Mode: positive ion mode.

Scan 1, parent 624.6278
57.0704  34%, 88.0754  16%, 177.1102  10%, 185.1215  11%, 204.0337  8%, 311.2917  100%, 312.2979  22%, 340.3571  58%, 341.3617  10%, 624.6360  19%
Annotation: The ion is C40H82NO3+. This scan alone may not settle the call. Eluted at 532 s.

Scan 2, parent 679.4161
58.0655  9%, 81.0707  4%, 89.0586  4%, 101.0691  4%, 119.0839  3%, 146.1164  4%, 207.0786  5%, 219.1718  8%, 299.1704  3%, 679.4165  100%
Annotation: Small ions: 89.0586 C4H9O2+, 81.0707 C6H9+, 58.0655 C3H8N+. Eluted at 536 s.

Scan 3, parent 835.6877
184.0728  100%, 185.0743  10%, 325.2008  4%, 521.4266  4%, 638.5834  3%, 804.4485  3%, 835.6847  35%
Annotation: The ion is C46H96N2O8P+. This scan alone may not settle the call. Eluted at 532 s.
Peak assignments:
  184.0728 C5H15NO4P+
  835.6847 precursor

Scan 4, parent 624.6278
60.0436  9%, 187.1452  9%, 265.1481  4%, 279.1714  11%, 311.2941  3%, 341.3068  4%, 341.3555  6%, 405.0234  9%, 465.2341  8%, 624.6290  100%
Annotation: The ion is C40H82NO3+. This scan alone may not settle the call. Eluted at 525 s.

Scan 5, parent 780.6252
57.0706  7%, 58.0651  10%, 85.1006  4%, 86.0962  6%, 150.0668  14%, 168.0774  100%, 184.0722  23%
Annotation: Small ions: 86.0962 C5H12N+, 58.0651 C3H8N+, 57.0706 C4H9+. Eluted at 520 s.

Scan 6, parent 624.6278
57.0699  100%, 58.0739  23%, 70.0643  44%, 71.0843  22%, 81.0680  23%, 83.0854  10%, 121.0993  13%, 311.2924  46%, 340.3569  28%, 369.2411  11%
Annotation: Ion formula probably C40H82NO3+. Eluted at 525 s.
Peak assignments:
  57.0699 C4H9+
  83.0854 C6H11+
  311.2924 C20H39O2+
  340.3569 C22H46NO+

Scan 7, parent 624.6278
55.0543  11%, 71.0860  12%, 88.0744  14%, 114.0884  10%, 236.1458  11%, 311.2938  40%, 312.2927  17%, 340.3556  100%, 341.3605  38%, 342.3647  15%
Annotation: Ion formula probably C40H82NO3+. This scan alone may not settle the call. Eluted at 523 s.
Peak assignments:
  55.0543 C4H7+
  71.0860 C5H11+
  311.2938 C20H39O2+
  340.3556 C22H46NO+

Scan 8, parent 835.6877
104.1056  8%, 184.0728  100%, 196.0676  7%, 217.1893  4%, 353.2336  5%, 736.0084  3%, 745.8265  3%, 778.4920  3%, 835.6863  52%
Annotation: The ion is C46H96N2O8P+. Likely class: Glycerophospholipids. This scan alone may not settle the call. Eluted at 529 s.
Peak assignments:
  184.0728 C5H15NO4P+
  835.6863 precursor

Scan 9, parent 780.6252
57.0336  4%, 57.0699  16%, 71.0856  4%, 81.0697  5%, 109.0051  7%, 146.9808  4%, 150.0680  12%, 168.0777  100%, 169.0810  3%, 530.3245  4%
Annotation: Small ions: 81.0697 C6H9+, 57.0699 C4H9+. Eluted at 522 s.

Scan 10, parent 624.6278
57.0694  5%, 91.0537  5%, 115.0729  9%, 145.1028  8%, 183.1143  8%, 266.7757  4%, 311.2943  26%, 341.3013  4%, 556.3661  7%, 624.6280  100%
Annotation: The ion is C40H82NO3+. This scan alone may not settle the call. Eluted at 536 s.

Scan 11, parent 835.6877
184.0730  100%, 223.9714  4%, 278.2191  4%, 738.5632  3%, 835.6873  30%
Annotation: Ion formula probably C46H96N2O8P+. Eluted at 528 s.
Peak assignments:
  184.0730 C5H15NO4P+
  835.6873 precursor

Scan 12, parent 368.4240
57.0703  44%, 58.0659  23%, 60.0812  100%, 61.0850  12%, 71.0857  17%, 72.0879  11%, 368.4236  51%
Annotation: Likely docosyl(trimethyl)azanium, CCCCCCCCCCCCCCCCCCCCCC[N+](C)(C)C or a close isomer (C25H54N, [M]+). Likely class: Organonitrogen compounds. Eluted at 534 s.
Peak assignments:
  57.0703 C4H9+
  58.0659 C3H8N+
  60.0812 C3H10N+
  71.0857 C5H11+
  368.4236 precursor
Ranked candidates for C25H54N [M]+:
  docosyl(trimethyl)azanium, CCCCCCCCCCCCCCCCCCCCCC[N+](C)(C)C, p=0.76
  not listed, p=0.24

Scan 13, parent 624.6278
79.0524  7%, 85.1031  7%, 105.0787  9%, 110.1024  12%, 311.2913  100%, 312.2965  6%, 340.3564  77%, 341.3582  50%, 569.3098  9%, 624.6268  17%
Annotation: Ion formula probably C40H82NO3+. This scan alone may not settle the call. Some main peaks are unassigned, so the spectrum may be mixed. Eluted at 525 s.

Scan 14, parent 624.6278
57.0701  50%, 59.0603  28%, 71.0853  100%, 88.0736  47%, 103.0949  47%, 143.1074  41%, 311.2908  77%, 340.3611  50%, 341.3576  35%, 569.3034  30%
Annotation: Ion formula probably C40H82NO3+. Some main peaks are unassigned, so the spectrum may be mixed. Eluted at 524 s.

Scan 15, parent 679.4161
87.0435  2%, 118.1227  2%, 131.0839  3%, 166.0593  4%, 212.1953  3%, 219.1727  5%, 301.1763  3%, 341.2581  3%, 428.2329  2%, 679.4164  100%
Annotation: Ion formula probably C39H60NaO8+. Eluted at 535 s.
Peak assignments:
  87.0435 C4H7O2+
  301.1763 C17H26NaO3+
  679.4164 precursor
Ranked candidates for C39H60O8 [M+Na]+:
  CC(C)(C)c1cc(CCC(=O)OCC(CO)(CO)COC(=O)CCc2cc(C(C)(C)C)c(O)c(C(C)(C)C)c2)cc(C(C)(C)C)c1O, p=0.13
  not listed, p=0.87

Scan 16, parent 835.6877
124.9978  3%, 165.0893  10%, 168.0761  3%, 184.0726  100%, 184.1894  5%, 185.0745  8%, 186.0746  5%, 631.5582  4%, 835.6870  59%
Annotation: The ion is C46H96N2O8P+. Likely class: Glycerophospholipids. Eluted at 521 s.
Peak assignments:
  184.0726 C5H15NO4P+
  835.6870 precursor

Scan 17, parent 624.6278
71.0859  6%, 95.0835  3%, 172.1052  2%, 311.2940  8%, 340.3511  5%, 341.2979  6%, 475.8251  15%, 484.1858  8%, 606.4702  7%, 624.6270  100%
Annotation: The ion is C40H82NO3+. This scan alone may not settle the call. Eluted at 526 s.

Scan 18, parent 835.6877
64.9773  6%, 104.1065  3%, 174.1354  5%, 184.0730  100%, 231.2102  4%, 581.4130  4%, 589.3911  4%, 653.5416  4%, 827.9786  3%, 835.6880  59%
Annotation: Ion formula probably C46H96N2O8P+. Eluted at 516 s.
Peak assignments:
  184.0730 C5H15NO4P+
  231.2102 C17H27+
  835.6880 precursor

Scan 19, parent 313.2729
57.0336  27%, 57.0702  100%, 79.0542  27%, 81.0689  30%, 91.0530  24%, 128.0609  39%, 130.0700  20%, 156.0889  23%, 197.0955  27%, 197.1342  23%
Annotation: The ion is C19H37O3+. Eluted at 520 s.

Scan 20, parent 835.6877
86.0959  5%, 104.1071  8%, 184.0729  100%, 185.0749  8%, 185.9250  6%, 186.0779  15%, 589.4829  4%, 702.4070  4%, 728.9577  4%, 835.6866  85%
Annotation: The ion is C46H96N2O8P+. Likely class: Glycerophospholipids. This scan alone may not settle the call. Eluted at 518 s.
Peak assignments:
  86.0959 C5H12N+
  104.1071 C5H14NO+
  184.0729 C5H15NO4P+
  835.6866 precursor

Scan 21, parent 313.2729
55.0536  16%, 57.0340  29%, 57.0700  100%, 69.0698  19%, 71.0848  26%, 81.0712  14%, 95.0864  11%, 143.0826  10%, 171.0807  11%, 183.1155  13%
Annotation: The ion is C19H37O3+. Eluted at 519 s.
Peak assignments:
  55.0536 C4H7+
  57.0340 C3H5O+
  57.0700 C4H9+
  69.0698 C5H9+
  71.0848 C5H11+

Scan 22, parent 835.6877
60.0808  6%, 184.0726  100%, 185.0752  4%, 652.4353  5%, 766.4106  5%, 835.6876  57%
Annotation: The ion is C46H96N2O8P+. Likely class: Glycerophospholipids. Eluted at 533 s.
Peak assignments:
  60.0808 C3H10N+
  184.0726 C5H15NO4P+
  835.6876 precursor

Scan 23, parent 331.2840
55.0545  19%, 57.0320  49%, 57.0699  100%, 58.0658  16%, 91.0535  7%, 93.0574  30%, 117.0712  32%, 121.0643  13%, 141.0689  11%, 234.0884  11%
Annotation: Ion formula probably C19H39O4+. Eluted at 517 s.

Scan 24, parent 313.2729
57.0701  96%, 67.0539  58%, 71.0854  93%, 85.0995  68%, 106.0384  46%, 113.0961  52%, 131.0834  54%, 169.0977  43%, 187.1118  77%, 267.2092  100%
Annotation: The ion is C19H37O3+. Some main peaks are unassigned, so the spectrum may be mixed. Eluted at 520 s.

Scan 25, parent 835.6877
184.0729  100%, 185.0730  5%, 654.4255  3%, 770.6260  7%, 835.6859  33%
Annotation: Ion formula probably C46H96N2O8P+. Eluted at 522 s.
Peak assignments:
  184.0729 C5H15NO4P+
  835.6859 precursor

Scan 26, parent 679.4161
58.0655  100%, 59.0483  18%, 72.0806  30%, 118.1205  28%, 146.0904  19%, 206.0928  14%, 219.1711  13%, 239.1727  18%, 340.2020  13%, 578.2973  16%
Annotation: Small ions: 72.0806 C4H10N+, 59.0483 C3H7O+, 58.0655 C3H8N+. Eluted at 536 s.

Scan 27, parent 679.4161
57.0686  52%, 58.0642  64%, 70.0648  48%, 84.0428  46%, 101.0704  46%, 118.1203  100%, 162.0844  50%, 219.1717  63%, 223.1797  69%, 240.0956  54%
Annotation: Small ions: 101.0704 C4H9N2O+, 70.0648 C4H8N+, 58.0642 C3H8N+. Eluted at 535 s.

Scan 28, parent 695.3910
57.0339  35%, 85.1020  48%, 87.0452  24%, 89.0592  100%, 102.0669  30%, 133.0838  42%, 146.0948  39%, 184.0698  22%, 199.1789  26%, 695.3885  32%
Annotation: Small ions: 89.0592 C4H9O2+, 85.1020 C6H13+, 57.0339 C3H5O+. Eluted at 535 s.

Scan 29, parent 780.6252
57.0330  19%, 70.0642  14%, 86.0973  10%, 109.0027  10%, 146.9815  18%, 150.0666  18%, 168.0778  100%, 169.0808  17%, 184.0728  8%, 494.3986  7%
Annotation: Small ions: 86.0973 C5H12N+, 70.0642 C4H8N+, 57.0330 C3H5O+. Eluted at 523 s.

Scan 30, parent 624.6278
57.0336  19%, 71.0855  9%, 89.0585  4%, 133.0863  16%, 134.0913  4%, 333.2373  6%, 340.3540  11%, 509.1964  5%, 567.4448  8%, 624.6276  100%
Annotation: Ion formula probably C40H82NO3+. Eluted at 522 s.
Peak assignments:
  57.0336 C3H5O+
  71.0855 C5H11+
  624.6276 precursor

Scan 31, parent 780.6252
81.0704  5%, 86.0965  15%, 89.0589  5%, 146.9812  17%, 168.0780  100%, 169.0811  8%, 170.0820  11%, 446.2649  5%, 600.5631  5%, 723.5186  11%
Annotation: Small ions: 89.0589 C4H9O2+, 86.0965 C5H12N+, 81.0704 C6H9+. Eluted at 524 s.

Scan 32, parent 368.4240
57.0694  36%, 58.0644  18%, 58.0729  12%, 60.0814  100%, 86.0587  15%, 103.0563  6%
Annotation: Likely docosyl(trimethyl)azanium, CCCCCCCCCCCCCCCCCCCCCC[N+](C)(C)C or a close isomer (C25H54N, [M]+). Likely class: Organonitrogen compounds. Eluted at 528 s.
Peak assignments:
  57.0694 C4H9+
  58.0644 C3H8N+
  60.0814 C3H10N+
Ranked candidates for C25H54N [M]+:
  docosyl(trimethyl)azanium, CCCCCCCCCCCCCCCCCCCCCC[N+](C)(C)C, p=0.75
  not listed, p=0.25

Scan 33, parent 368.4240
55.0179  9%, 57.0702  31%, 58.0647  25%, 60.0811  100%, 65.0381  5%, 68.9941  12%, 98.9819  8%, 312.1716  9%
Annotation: Likely docosyl(trimethyl)azanium, CCCCCCCCCCCCCCCCCCCCCC[N+](C)(C)C or a close isomer (C25H54N, [M]+). Likely class: Organonitrogen compounds. Eluted at 530 s.
Peak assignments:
  57.0702 C4H9+
  58.0647 C3H8N+
  60.0811 C3H10N+
Ranked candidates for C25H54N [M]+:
  docosyl(trimethyl)azanium, CCCCCCCCCCCCCCCCCCCCCC[N+](C)(C)C, p=0.75
  not listed, p=0.25

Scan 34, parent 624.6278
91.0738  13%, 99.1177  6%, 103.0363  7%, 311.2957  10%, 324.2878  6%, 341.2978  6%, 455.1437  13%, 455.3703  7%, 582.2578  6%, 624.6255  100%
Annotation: The ion is C40H82NO3+. This scan alone may not settle the call. Eluted at 533 s.

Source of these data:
Organism: Tolypocladium inflatum
Mass spectrometer: 6545 Q-TOF LC/MS
Preparation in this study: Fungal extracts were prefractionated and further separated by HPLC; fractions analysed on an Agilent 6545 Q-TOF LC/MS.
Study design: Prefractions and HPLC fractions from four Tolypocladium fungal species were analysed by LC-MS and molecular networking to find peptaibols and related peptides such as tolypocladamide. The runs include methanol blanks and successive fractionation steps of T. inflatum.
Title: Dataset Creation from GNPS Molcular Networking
